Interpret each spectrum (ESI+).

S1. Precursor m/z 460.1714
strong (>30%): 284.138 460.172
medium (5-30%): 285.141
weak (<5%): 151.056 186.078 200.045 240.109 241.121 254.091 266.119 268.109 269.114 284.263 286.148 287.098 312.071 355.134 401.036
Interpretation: Formula candidates: C22H26N3O8+ 0.19; C23H30N3O3S2+ 0.08. Mass differences fit C6H8O6 to 284.138. Elutes at 2.2 min.

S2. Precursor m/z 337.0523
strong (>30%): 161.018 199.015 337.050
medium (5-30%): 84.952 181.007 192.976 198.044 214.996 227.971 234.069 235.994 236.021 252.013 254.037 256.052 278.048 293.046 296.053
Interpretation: Ion formula probably C13H14NaO9+. A better scan would help confirm this. Elutes at 2.0 min.

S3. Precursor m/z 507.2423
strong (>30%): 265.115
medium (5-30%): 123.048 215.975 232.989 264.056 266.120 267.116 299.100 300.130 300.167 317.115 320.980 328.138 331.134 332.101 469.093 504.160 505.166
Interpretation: Ion formula probably C22H36N4NaO8+. A better scan would help confirm this. Estimated probability 0.78. Elutes at 2.3 min.
Fragment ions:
300.130 = C14H19N3NaO3+

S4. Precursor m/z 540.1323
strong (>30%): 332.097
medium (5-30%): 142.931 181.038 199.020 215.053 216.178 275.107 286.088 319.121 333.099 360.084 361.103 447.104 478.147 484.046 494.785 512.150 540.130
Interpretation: Formula candidates: C27H26NO9S+ 0.13. Elutes at 3.2 min.

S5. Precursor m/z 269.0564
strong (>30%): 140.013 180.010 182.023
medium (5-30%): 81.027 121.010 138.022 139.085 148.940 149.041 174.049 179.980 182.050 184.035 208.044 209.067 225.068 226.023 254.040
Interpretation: Ion formula probably C11H13N2O4S+. A better scan would help confirm this. Estimated probability 0.78. Elutes at 0.7 min.
Fragment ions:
121.010 = C7H5S+ loss of C4H8N2O4
138.022 = C3H8NO3S+ loss of C8H5NO
139.085 = C7H11N2O+ loss of C4H2O3S
149.041 = C9H9S+ loss of C2H4N2O4
180.010 = C8H6NO2S+ loss of C3H7NO2
225.068 = C10H13N2O2S+ loss of CO2

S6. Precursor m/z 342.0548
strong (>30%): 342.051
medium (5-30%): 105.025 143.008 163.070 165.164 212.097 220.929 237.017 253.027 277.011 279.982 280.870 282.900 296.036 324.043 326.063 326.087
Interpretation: Mass differences fit H2O to 324.043. Elutes at 3.9 min.

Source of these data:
Sample origin: Homo sapiens
MS platform: maXis
Material: urine
Clinical group: healthy
Project: DrugMetabolism
